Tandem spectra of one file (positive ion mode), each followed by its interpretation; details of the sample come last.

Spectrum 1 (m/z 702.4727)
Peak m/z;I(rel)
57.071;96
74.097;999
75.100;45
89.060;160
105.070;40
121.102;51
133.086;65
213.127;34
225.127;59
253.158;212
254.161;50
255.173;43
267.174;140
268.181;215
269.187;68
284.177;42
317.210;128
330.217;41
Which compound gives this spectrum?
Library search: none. Formula candidates: C36H68N3O8S+ (84% of fragment height). Fragments with one fitting formula: 133.086 C6H13O3+, 121.102 C9H13+, 89.060 C4H9O2+, 74.097 C4H12N+. Elutes at 639 s.

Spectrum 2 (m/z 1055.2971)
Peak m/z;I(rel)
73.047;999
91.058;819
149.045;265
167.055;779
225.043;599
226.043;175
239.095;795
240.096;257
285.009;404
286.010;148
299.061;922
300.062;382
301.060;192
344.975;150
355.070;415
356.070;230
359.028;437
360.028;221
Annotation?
Likely siloxane background ion. Confidence 0.95. Elutes at 639 s.

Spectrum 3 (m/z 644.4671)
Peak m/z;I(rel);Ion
57.071;125;C4H9+
74.097;999;C4H12N+
75.100;41;
81.070;30;
87.044;31;
89.060;319;
95.086;33;
133.086;145;
177.112;43;
199.111;110;C14H15O+
200.115;33;
217.842;105;
227.142;42;
242.166;247;C17H22O+•
243.170;41;
255.174;41;
330.219;76;C22H29NNa+
What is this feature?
Ion formula probably C40H63NNaO4+. This ion alone may not settle the call. Confidence 0.61. Elutes at 640 s.

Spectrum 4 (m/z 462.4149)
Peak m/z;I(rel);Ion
55.055;53;C4H7+
57.070;156;C4H9+
69.070;119;C5H9+
71.086;53;C5H11+
74.097;999;
81.070;42;C6H9+
83.086;105;C6H11+
89.060;498;
95.086;35;
97.102;90;C7H13+
111.117;34;
133.086;156;
195.123;72;C8H19O5+
What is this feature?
Ion formula probably C26H56NO5+. Confidence 0.78. Elutes at 640 s.

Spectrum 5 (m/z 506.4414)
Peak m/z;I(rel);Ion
57.071;144;C4H9+
71.086;62;C5H11+
74.097;999;
75.100;30;
83.086;30;
89.060;225;
129.988;34;
133.086;39;
217.093;125;
Annotation?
Ion formula probably C28H60NO6+. Confidence 0.84. Elutes at 640 s.

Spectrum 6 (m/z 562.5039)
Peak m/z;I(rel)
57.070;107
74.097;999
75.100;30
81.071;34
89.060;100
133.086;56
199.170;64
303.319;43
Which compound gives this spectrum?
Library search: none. Formula candidates: C32H68NO6+ (62% of fragment height). If C32H68NO6+: fragments: 199.170 C12H23O2+, 57.070 C4H9+. Elutes at 640 s.

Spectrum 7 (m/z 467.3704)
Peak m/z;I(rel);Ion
57.070;69;C4H9+
71.086;43;C5H11+
74.097;306;
81.070;30;
89.060;999;
90.063;58;
90.977;99;
129.988;174;
133.086;455;
134.089;37;
158.963;35;
177.112;89;
197.975;42;
239.148;32;
265.960;41;
283.176;101;
303.340;56;
467.371;193;precursor
Which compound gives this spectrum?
Tentatively 2-[2-[2-(2-octadec-9-enoxyethoxy)ethoxy]ethoxy]ethanol, CCCCCCCCC=CCCCCCCCCOCCOCCOCCOCCO or a related isomer (C26H52O5, [M+Na]+). This ion alone may not settle the call. Confidence 0.51. Elutes at 641 s.

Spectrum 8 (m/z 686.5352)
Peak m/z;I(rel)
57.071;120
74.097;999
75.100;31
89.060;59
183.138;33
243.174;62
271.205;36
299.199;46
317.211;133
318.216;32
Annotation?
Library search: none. No confident formula. Fragments with one fitting formula: 89.060 C4H9O2+, 74.097 C4H12N+. Elutes at 641 s.

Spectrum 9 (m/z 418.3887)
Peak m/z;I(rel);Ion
53.081;30;
53.937;32;
57.070;110;C4H9+
69.070;41;C5H9+
71.086;60;C5H11+
74.097;999;
75.100;37;
80.948;74;
89.060;256;
90.977;106;
133.086;55;
158.964;47;
218.067;217;
303.323;57;
Best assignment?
Ion formula probably C24H52NO4+. Confidence 0.61. Elutes at 642 s.

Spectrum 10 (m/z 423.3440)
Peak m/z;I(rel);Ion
54.082;47;
57.070;108;C4H9+
70.007;50;
74.097;553;
89.060;999;
95.086;90;C7H11+
133.086;525;
177.111;76;
239.148;160;
243.130;52;
303.325;81;
423.344;716;precursor
What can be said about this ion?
Ion C24H48NaO4+, likely [M+Na]+ of C24H48O4; structure open. Confidence 0.84. Elutes at 642 s.
Chance of each structure for C24H48O4 [M+Na]+: 2-[2-[2-[(Z)-octadec-9-enoxy]ethoxy]ethoxy]ethanol, CCCCCCCCC=CCCCCCCCCOCCOCCOCCO: 0.19; 1-O-(2R-methoxy-4Z-eicosenyl)-glycerol, CCCCCCCCCCCCCCCC=CCC(COCC(O)CO)OC: 0.03; none of these: 0.78

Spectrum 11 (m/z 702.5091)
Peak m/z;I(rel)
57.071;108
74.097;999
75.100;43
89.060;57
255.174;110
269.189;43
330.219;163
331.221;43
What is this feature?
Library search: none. No confident formula. Fragments with one fitting formula: 89.060 C4H9O2+, 74.097 C4H12N+. Elutes at 642 s.

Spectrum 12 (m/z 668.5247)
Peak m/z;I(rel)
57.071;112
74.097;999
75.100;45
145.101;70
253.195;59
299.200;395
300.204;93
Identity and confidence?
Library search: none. No confident formula. Fragments with one fitting formula: 145.101 C11H13+, 74.097 C4H12N+. Elutes at 644 s.

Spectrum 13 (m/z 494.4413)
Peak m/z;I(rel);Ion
57.071;186;C4H9+
71.086;58;C5H11+
74.097;999;
75.100;46;
85.101;35;
89.060;618;
133.086;279;
177.112;67;
270.316;58;C18H40N+
283.174;69;
Best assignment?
Ion formula probably C27H60NO6+. Confidence 0.81. Elutes at 644 s.

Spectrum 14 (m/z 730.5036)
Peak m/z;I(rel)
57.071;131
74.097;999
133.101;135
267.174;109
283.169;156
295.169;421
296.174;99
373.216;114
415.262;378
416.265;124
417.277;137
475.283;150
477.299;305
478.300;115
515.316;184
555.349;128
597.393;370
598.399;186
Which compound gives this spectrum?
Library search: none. No confident formula. Fragments with one fitting formula: 74.097 C4H12N+. Elutes at 646 s.

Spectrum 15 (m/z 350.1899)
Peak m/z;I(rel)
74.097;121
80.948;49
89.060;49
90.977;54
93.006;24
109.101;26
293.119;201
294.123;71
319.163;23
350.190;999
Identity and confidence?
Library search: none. No confident formula. Fragments with one fitting formula: 109.101 C8H13+, 89.060 C4H9O2+, 74.097 C4H12N+. Elutes at 646 s.

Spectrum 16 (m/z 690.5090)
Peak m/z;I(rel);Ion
57.071;108;C4H9+
74.097;999;
75.100;49;
243.174;74;C17H23O+
317.211;100;C20H29O3+
Which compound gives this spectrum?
Ion formula probably C44H68NO5+. Confidence 0.84. Elutes at 647 s.

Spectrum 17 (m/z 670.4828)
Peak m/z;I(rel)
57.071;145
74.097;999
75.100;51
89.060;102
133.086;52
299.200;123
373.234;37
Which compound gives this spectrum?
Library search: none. Formula candidates: C44H64NO4+ (67% of fragment height). Fragments with one fitting formula: 133.086 C6H13O3+, 89.060 C4H9O2+, 74.097 C4H12N+. Elutes at 648 s.

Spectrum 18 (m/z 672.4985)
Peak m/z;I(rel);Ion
57.071;120;C4H9+
74.097;999;C4H12N+
75.100;56;
89.060;69;
129.988;30;
145.101;54;C11H13+
299.200;334;C20H27O2+
300.204;83;
301.216;31;
What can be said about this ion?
Ion formula probably C44H66NO4+. This ion alone may not settle the call. Confidence 0.78. Elutes at 650 s.

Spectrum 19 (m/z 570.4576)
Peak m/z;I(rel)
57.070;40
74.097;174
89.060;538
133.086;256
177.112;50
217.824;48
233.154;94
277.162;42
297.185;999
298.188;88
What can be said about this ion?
Ion formula probably C29H64NO9+. A better scan would help confirm this. Elutes at 651 s.

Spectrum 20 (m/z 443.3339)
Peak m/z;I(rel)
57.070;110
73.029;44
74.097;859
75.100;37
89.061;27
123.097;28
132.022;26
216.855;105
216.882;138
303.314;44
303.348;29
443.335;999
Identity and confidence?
The ion is C23H48NaO6+. This ion alone may not settle the call. Elutes at 652 s.

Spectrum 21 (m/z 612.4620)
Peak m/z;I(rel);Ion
57.071;170;C4H9+
71.086;100;C5H11+
74.097;886;C4H12N+
81.070;119;C6H9+
89.060;999;
95.086;133;C7H11+
133.086;517;
155.085;324;C12H11+
173.133;393;C13H17+
177.112;123;
183.138;466;C11H19O2+
197.133;136;C15H17+
211.148;396;C16H19+
216.984;244;
251.236;120;C17H31O+
253.195;263;C19H25+
279.231;506;C18H31O2+
319.225;157;
Identity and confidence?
Ion formula probably C38H62NO5+. Confidence 0.61. Elutes at 652 s.

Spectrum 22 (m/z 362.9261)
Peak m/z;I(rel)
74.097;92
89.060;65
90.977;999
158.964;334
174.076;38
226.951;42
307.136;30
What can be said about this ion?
Probably not a sample metabolite as such: salt cluster ion, C5H5O10Na6+. Confidence 0.94. Elutes at 653 s.

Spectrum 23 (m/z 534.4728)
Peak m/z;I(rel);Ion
57.071;131;C4H9+
74.097;999;
75.100;35;
90.977;61;
129.988;107;
265.962;31;
282.279;88;C18H36NO+
Annotation?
Ion formula probably C30H64NO6+. Confidence 0.51. Elutes at 654 s.

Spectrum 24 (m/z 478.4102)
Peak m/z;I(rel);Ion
57.071;863;C4H9+
58.074;45;
59.050;370;C3H7O+
69.070;37;
71.086;675;C5H11+
72.089;46;
74.097;999;
75.100;38;
85.102;340;C6H13+
87.045;150;C4H7O2+
89.060;87;
99.117;55;C7H15+
113.132;52;C8H17+
117.091;61;C6H13O2+
132.988;36;
133.085;38;
295.207;31;
Identity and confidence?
Ion formula probably C26H56NO6+. Confidence 0.62. Elutes at 654 s.

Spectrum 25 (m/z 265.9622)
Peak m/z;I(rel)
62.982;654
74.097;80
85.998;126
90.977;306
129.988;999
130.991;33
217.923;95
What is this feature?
Likely inorganic or metal-containing ion. Confidence 0.80. Elutes at 655 s.

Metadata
Source given for the study: environmental samples
Instrument: Q Exactive HF
Preparation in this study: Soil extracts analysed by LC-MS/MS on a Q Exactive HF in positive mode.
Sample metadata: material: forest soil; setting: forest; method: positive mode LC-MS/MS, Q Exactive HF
Project: Tuebingen Forest Soil Meta-Metabolome
